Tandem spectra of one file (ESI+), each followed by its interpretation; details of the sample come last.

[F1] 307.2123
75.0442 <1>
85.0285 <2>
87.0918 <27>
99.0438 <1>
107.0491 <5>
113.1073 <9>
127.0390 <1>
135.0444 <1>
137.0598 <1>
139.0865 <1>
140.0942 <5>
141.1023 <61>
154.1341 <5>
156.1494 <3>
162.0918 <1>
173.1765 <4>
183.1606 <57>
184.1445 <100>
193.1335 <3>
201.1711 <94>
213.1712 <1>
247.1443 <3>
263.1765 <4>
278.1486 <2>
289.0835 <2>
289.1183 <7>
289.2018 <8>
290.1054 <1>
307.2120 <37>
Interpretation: Fragments with one fitting formula: 113.1073 C6H13N2+, 87.0918 C4H11N2+. Formula: undetermined. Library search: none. Eluted at 0.9 min.

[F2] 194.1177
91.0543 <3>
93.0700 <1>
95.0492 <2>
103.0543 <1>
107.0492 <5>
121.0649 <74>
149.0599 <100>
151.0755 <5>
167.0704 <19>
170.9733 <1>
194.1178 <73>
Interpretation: Formula: undetermined. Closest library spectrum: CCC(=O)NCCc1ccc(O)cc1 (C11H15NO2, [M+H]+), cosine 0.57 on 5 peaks; too weak to name it. Eluted at 0.8 min.

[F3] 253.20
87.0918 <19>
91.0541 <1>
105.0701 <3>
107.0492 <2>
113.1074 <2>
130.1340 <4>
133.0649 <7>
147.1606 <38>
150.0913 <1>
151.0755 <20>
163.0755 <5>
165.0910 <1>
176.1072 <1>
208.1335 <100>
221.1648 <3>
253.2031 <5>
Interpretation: Fragments with one fitting formula: 147.1606 C6H19N4+, 87.0918 C4H11N2+. Formula: undetermined. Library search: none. Eluted at 0.8 min.

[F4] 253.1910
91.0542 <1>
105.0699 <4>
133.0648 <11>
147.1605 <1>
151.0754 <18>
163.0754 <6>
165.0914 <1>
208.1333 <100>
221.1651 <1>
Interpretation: Formula: undetermined. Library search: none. Eluted at 0.9 min.

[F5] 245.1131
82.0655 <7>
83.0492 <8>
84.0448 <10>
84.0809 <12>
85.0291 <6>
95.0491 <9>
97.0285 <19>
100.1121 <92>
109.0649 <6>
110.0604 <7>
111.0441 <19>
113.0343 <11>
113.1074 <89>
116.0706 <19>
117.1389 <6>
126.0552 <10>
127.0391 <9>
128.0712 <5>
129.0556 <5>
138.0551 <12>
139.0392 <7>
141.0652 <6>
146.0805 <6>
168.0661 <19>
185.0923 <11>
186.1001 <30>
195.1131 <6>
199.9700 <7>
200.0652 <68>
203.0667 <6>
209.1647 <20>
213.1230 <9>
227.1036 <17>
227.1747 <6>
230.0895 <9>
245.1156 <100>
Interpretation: Fragments with one fitting formula: 168.0661 C8H10NO3+, 126.0552 C6H8NO2+, 116.0706 C5H10NO2+, 113.1074 C6H13N2+, 113.0343 C4H5N2O2+, 100.1121 C6H14N+, 97.0285 C5H5O2+, 84.0809 C5H10N+. Formula: undetermined. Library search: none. Eluted at 0.9 min.

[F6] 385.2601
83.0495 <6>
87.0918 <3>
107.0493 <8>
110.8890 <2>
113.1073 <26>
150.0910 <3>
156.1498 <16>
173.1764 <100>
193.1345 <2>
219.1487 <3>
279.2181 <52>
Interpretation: Fragments with one fitting formula: 173.1764 C8H21N4+, 113.1073 C6H13N2+, 107.0493 C7H7O+, 83.0495 C5H7O+. Formula: undetermined. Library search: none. Eluted at 0.8 min.

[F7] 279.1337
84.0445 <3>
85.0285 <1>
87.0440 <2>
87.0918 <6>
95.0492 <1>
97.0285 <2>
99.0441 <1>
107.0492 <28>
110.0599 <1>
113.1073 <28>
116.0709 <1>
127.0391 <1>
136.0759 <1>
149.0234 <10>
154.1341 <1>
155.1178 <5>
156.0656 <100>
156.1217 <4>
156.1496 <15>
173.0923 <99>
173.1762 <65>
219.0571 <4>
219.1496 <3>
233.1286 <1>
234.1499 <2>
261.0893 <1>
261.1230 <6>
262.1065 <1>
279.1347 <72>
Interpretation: Fragments with one fitting formula: 173.0923 C7H13N2O3+, 113.1073 C6H13N2+, 87.0918 C4H11N2+. Formula: undetermined. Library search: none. Eluted at 0.9 min.

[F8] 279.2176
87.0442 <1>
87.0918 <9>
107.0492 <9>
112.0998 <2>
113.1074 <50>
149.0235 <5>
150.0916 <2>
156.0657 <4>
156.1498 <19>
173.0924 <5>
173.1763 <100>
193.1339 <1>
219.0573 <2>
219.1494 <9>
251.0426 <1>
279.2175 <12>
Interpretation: Fragments with one fitting formula: 173.1763 C8H21N4+, 113.1074 C6H13N2+, 87.0918 C4H11N2+. Formula: undetermined. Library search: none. Eluted at 0.8 min.

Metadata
Source given for the study: environmental samples
Acquired on: Q Exactive
Preparation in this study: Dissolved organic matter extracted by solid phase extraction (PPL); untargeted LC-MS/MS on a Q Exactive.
Setting: coral reef incubation experiment
Material: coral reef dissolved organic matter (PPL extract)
Extract: solid phase extraction PPL
Dataset: Coral reef DOM - REACTOME Hawaii 2017
Keywords: Coral, Incubation, Marine DOM
Repository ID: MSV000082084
